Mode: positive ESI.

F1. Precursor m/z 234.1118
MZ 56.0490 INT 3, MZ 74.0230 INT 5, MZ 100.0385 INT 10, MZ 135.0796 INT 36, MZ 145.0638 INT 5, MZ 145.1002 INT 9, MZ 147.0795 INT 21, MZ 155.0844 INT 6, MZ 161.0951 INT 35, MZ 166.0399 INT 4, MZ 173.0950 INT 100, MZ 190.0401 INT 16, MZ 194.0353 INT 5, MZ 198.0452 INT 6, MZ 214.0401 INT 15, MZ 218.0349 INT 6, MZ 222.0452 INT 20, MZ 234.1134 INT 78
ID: Formula candidates: C13H16NO3+ (score 0.73, explains 69%). The first would be C13H15NO3 as [M+H]+. If C13H16NO3+: fragment formulas: 173.0950 C12H13O+, 161.0951 C11H13O+, 155.0844 C12H11+, 147.0795 C10H11O+, 145.1002 C11H13+, 145.0638 C10H9O+, 135.0796 C9H11O+, 100.0385 C4H6NO2+, 74.0230 C2H4NO2+. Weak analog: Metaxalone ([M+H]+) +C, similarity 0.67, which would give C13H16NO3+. It comes off at 421 s.

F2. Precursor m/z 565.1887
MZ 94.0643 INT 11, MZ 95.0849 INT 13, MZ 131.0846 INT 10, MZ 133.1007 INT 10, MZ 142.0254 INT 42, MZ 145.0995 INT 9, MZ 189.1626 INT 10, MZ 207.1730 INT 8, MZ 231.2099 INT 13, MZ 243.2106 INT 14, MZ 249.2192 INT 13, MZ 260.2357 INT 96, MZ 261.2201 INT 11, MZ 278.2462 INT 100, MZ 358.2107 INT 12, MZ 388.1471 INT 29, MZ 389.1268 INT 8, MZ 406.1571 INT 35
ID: Low-mass fragments fit 133.1007 C10H13+, 131.0846 C10H11+, 95.0849 C7H11+, 94.0643 C6H8N+. It comes off at 412 s.

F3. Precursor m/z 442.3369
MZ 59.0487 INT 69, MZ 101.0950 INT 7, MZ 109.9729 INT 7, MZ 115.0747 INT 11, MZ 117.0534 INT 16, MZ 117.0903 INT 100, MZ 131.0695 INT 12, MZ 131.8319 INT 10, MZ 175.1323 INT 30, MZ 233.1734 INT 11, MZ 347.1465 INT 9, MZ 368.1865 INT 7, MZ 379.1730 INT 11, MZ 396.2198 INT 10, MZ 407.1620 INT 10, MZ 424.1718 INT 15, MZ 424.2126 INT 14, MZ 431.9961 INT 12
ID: [M+NH4]+ of C21H44O8, probably PPG (7), CC(O)COC(C)COC(C)COC(C)COC(C)COC(C)COC(C)CO. (p = 0.85). It comes off at 387 s.
Ranked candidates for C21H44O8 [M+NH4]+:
0.85 PPG (7), CC(O)COC(C)COC(C)COC(C)COC(C)COC(C)COC(C)CO
0.15 other
Peak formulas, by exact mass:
59.0487 C3H7O+
101.0950 C6H13O+
115.0747 C6H11O2+
117.0534 C5H9O3+
117.0903 C6H13O2+
131.0695 C6H11O3+
175.1323 C9H19O3+
233.1734 C12H25O4+

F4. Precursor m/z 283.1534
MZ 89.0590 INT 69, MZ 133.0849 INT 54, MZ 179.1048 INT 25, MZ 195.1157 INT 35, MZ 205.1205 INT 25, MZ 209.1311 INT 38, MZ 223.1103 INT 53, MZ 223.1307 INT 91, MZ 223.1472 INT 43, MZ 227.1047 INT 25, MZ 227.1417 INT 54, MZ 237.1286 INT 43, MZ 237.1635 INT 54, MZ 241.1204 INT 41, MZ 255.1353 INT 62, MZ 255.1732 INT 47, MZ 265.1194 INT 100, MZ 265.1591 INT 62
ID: Ion C15H23O5+, likely [M+H]+ of C15H22O5; structure open. It comes off at 419 s.

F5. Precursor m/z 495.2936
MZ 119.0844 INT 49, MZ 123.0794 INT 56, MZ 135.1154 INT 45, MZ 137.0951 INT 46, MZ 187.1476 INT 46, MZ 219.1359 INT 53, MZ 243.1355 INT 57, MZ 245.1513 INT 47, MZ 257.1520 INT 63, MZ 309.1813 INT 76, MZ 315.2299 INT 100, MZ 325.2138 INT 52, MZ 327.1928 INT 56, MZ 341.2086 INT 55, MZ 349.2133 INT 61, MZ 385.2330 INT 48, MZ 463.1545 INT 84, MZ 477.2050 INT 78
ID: Ion formula probably C27H43O8+. This scan alone may not settle the call. (p = 0.75). It comes off at 396 s.
Peak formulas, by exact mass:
119.0844 C9H11+
123.0794 C8H11O+
135.1154 C10H15+
137.0951 C9H13O+
187.1476 C14H19+
219.1359 C14H19O2+
245.1513 C16H21O2+
257.1520 C17H21O2+
315.2299 C21H31O2+ (C6H12O6 lost)
349.2133 C24H29O2+ (C3H14O6 lost)

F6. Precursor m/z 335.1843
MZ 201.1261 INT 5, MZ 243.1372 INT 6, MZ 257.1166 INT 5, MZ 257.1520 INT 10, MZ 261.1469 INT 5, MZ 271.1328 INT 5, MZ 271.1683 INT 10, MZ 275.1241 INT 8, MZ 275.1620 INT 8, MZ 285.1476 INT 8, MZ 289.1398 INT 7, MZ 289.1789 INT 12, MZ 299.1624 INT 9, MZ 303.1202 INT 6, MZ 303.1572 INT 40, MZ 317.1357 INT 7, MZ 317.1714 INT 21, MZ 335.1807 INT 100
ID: Neutral losses: H2O to 317.1714, CH4O to 303.1572, CH2O2 to 289.1789, CH2O2 + H2O to 271.1683. It comes off at 405 s.

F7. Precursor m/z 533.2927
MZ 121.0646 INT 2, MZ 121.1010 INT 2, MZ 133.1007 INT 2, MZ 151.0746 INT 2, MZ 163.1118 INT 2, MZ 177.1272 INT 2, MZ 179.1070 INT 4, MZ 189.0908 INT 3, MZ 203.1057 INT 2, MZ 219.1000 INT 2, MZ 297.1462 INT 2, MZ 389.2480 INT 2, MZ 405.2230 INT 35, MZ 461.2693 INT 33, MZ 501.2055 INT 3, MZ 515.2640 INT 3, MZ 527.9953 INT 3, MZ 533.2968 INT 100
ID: Low-mass fragments fit 133.1007 C10H13+, 121.1010 C9H13+, 121.0646 C8H9O+. It comes off at 424 s.

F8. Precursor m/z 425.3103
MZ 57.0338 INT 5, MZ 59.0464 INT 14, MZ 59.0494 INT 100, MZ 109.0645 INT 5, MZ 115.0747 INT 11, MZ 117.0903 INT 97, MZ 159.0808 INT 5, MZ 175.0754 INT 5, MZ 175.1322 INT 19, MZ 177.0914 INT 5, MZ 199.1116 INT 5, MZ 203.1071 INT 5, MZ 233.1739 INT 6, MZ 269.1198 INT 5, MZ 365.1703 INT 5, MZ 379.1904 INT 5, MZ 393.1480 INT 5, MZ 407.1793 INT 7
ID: [M+H]+ of C21H44O8; best candidate, uncertain: PPG (7), CC(O)COC(C)COC(C)COC(C)COC(C)COC(C)COC(C)CO. (p = 0.64). It comes off at 390 s.
Ranked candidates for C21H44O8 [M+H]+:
0.64 PPG (7), CC(O)COC(C)COC(C)COC(C)COC(C)COC(C)COC(C)CO
0.36 other
Peak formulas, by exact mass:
57.0338 C3H5O+
59.0494 C3H7O+
109.0645 C7H9O+
115.0747 C6H11O2+
117.0903 C6H13O2+
175.0754 C11H11O2+
175.1322 C9H19O3+
199.1116 C14H15O+
233.1739 C12H25O4+ (C9H20O4 lost)

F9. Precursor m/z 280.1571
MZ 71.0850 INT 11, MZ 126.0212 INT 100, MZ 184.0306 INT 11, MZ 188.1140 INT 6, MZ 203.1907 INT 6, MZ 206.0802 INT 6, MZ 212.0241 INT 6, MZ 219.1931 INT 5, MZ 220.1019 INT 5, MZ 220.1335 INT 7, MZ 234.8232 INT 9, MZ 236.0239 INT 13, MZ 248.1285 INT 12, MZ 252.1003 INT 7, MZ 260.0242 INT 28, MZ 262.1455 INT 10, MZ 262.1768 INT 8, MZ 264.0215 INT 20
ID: [M+H]+ of C12H25NO4S; best candidate, uncertain: Tau-C10:0, CCCCCCCCCC(=O)NCCS(=O)(=O)O. Likely class: Fatty Acyls. (p = 0.52). It comes off at 393 s.
Ranked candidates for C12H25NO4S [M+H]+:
0.52 Tau-C10:0, CCCCCCCCCC(=O)NCCS(=O)(=O)O
0.48 other
Peak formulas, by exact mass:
71.0850 C5H11+
126.0212 C2H8NO3S+ (C10H18O lost)
262.1455 C12H24NO3S+ (H2O lost)

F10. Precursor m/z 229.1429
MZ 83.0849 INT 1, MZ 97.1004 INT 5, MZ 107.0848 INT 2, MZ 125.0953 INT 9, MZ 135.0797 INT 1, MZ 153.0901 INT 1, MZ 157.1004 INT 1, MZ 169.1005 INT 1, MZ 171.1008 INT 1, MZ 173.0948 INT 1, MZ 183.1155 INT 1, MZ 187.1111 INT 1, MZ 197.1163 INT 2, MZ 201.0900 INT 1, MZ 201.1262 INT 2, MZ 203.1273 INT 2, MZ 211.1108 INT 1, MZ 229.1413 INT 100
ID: Ion formula probably C12H21O4+. (p = 0.65). It comes off at 399 s.
Peak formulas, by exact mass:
83.0849 C6H11+ (C6H10O4 lost)
97.1004 C7H13+ (C5H8O4 lost)
107.0848 C8H11+ (C4H10O4 lost)
125.0953 C8H13O+ (C4H8O3 lost)
135.0797 C9H11O+ (C3H10O3 lost)
153.0901 C9H13O2+ (C3H8O2 lost)
157.1004 C12H13+ (H8O4 lost)
171.1008 C9H15O3+ (C3H6O lost)
197.1163 C11H17O3+ (CH4O lost)
203.1273 C10H19O4+ (C2H2 lost)
229.1413 C12H21O4+ precursor

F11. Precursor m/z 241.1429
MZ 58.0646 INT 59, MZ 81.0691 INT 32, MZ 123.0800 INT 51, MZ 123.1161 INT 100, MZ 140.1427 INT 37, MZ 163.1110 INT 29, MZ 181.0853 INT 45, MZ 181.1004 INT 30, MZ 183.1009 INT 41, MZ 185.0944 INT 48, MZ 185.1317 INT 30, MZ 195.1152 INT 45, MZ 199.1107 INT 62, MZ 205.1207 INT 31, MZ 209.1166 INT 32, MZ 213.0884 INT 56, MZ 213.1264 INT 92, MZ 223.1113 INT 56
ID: Ion formula probably C13H21O4+. This scan alone may not settle the call. It comes off at 417 s.

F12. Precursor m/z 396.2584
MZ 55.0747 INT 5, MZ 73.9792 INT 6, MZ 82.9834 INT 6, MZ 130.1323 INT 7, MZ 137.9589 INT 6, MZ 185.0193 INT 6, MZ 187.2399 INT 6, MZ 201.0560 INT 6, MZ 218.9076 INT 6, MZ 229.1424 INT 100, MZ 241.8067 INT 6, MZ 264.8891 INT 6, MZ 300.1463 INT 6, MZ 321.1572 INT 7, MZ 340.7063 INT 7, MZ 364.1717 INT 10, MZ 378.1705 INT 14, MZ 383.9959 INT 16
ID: Composition C18H38NO8+; not identified further. This scan alone may not settle the call. It comes off at 407 s.

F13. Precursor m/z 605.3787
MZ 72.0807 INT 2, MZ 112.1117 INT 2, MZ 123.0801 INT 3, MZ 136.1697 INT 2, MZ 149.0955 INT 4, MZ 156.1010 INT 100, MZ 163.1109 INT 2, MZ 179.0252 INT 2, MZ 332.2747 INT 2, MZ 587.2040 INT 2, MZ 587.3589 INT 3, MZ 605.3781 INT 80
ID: Ion formula probably C33H53N2O8+. (p = 0.56). It comes off at 401 s.
Peak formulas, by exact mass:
156.1010 C8H14NO2+
605.3781 C33H53N2O8+ precursor

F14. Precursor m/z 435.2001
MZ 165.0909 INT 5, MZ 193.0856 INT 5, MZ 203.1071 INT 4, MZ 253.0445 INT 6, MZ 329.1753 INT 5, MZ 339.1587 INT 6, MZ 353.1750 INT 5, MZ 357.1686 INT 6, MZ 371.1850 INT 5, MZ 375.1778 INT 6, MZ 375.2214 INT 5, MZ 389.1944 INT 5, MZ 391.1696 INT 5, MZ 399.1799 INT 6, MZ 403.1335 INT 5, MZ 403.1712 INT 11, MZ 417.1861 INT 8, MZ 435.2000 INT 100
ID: Composition C23H31O8+; not identified further. It comes off at 405 s.

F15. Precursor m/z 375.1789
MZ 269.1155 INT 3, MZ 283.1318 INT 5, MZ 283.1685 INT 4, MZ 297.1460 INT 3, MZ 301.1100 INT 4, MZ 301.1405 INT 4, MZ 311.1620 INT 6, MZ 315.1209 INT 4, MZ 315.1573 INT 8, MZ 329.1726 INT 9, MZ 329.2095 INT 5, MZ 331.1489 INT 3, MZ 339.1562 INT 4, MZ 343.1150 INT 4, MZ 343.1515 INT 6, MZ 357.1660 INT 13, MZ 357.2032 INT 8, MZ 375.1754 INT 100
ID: Neutral losses: H2O to 357.1660, CH4O to 343.1515, CH2O2 to 329.1726, C2H4O2 to 315.1573. It comes off at 405 s.

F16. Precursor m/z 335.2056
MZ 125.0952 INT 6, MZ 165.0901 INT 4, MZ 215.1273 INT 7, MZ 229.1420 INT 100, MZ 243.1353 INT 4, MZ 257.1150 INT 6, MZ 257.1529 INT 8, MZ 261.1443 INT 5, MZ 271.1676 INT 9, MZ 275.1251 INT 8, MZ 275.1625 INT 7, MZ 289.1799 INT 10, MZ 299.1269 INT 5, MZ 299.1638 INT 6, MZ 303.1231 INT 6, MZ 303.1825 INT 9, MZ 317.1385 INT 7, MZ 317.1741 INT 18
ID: Low-mass fragments fit 125.0952 C8H13O+. Formula candidates: C16H31O7+ (score 0.13, explains 36%). It comes off at 400 s.

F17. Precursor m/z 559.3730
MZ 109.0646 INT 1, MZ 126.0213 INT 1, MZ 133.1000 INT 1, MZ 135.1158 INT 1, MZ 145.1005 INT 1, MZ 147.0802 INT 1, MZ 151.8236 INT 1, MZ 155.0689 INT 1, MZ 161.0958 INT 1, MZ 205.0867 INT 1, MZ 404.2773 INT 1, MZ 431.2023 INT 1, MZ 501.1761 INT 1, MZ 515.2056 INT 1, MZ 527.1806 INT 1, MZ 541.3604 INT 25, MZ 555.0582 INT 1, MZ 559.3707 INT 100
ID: Ion formula probably C32H51N2O6+. (p = 0.71). It comes off at 408 s.
Peak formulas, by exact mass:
541.3604 C32H49N2O5+ (H2O lost)
559.3707 C32H51N2O6+ precursor

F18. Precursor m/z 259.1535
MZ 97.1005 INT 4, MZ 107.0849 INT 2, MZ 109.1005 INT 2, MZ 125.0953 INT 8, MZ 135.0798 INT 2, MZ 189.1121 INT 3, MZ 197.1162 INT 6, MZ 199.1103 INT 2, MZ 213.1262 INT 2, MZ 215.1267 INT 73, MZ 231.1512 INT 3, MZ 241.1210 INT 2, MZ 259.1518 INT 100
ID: Ion C13H23O5+, likely [M+H]+ of C13H22O5; structure open. This scan alone may not settle the call. (p = 0.75). It comes off at 391 s.
Ranked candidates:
0.44 1,4,7-trioxacyclohexadecane-8,16-dione, O=C1CCCCCCCC(=O)OCCOCCO1 as [M+H]+
0.04 9-[2-(2-hydroxyethoxy)ethoxy]-9-oxononanoic acid, O=C(O)CCCCCCCC(=O)OCCOCCO as [M+H-H2O]+
0.03 bis(2-hydroxyethyl) nonanedioate, O=C(CCCCCCCC(=O)OCCO)OCCO as [M+H-H2O]+
0.49 other
Peak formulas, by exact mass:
97.1005 C7H13+ (C6H10O5 lost)
125.0953 C8H13O+ (C5H10O4 lost)
197.1162 C11H17O3+ (C2H6O2 lost)
215.1267 C11H19O4+ (C2H4O lost)
259.1518 C13H23O5+ precursor

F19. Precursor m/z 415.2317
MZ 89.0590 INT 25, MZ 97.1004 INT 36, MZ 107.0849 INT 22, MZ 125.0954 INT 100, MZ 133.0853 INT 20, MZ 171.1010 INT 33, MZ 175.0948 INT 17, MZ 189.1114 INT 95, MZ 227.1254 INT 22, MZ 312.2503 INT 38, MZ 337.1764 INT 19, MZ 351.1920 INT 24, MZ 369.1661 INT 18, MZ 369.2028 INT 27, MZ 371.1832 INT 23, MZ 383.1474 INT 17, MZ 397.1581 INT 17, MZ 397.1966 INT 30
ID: Composition C21H35O8+; not identified further. This scan alone may not settle the call. (p = 0.92). It comes off at 417 s.
Peak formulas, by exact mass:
89.0590 C4H9O2+
97.1004 C7H13+
107.0849 C8H11+
125.0954 C8H13O+
133.0853 C6H13O3+
171.1010 C9H15O3+
175.0948 C8H15O4+
189.1114 C9H17O4+

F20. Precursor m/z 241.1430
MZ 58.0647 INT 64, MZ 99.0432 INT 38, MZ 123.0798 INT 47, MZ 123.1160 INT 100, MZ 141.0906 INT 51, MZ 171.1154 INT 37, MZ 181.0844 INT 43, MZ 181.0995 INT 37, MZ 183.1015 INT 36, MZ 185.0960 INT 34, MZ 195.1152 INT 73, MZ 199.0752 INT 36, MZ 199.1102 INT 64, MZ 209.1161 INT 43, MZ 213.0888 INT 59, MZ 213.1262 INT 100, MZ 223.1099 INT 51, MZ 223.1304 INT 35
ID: Ion formula probably C13H21O4+. This scan alone may not settle the call. It comes off at 392 s.

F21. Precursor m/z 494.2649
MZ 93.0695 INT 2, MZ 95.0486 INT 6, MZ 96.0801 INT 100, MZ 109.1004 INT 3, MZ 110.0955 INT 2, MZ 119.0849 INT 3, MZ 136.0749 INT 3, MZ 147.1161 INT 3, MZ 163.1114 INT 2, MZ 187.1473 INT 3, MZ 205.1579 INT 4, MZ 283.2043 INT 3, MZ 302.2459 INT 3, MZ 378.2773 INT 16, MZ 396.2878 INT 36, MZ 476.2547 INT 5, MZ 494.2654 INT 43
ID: Neutral losses: H3PO4 to 396.2878. Low-mass fragments fit 96.0801 C6H10N+, 95.0486 C6H7O+. It comes off at 409 s.

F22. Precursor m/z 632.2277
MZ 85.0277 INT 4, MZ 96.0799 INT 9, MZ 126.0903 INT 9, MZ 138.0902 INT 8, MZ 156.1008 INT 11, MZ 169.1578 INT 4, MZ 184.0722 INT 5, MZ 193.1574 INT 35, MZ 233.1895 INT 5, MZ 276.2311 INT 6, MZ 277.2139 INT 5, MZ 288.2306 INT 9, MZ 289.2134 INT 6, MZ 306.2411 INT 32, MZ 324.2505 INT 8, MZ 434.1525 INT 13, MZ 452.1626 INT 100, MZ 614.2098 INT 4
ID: Neutral losses: C6H12O6 to 452.1626. Low-mass fragments fit 156.1008 C8H14NO2+, 126.0903 C7H12NO+, 96.0799 C6H10N+. Formula candidates: C38H34NO8+ (score 0.45, explains 97%). It comes off at 404 s.

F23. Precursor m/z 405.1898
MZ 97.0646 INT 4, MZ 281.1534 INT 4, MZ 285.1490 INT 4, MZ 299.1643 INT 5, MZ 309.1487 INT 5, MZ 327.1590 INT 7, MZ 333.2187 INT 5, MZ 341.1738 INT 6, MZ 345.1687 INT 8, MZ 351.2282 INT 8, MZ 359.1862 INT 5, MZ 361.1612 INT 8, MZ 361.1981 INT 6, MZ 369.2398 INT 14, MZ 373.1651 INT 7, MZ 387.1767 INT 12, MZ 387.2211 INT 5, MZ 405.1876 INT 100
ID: Composition C22H29O7+; not identified further. It comes off at 403 s.

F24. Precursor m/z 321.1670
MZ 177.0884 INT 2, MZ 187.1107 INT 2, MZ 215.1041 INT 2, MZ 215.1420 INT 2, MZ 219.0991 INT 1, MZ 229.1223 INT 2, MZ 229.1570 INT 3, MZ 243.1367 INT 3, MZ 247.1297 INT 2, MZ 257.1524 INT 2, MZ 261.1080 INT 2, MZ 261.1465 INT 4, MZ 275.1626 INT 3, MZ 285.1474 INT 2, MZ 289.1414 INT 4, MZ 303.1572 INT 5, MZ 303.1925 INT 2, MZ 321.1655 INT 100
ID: Ion formula probably C16H26NaO5+. This scan alone may not settle the call. (p = 0.70). It comes off at 421 s.
Peak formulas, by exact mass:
177.0884 C9H14NaO2+ (C7H12O3 lost)
187.1107 C13H15O+ (C3H11NaO4 lost)
215.1420 C15H19O+ (CH7NaO4 lost)
229.1570 C16H21O+ (H5NaO4 lost)
243.1367 C16H19O2+ (H7NaO3 lost)
247.1297 C13H20NaO3+ (C3H6O2 lost)
261.1080 C13H18NaO4+ (C3H8O lost)
261.1465 C16H21O3+ (H5NaO2 lost)
321.1655 C16H26NaO5+ precursor

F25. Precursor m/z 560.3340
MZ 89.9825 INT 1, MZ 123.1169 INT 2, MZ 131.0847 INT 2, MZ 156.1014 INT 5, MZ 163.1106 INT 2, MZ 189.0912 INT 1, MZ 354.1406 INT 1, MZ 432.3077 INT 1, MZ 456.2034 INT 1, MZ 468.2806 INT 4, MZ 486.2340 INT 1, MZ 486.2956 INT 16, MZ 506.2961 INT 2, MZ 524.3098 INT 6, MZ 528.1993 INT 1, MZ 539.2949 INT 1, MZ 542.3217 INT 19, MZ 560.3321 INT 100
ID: Neutral losses: H2O to 542.3217, 2 H2O to 524.3098. Formula candidates: C28H51NO8P+ (score 0.78, explains 76%); C33H47NNaO5+ (score 0.09, explains 76%). The first would be C28H50NO8P as [M+H]+. If C28H51NO8P+: main product ions: 542.3217 C28H49NO7P+, 524.3098 C28H47NO6P+, 486.2956 C25H45NO6P+, 432.3077 C26H42NO4+, 163.1106 C11H15O+, 156.1014 C8H14NO2+, 131.0847 C10H11+, 123.1169 C9H15+, 89.9825 CNO4+. It comes off at 403 s.

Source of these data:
Source given for the study: environmental samples
MS platform: LTQ Orbitrap Elite
Extract: PPL solid-phase extraction
Latitude and longitude as deposited: 32.58 N, 117.14 W
Setting: pier ocean water
Material: seawater or river water
Method: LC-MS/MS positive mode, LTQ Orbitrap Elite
Site: Imperial Beach
Dataset: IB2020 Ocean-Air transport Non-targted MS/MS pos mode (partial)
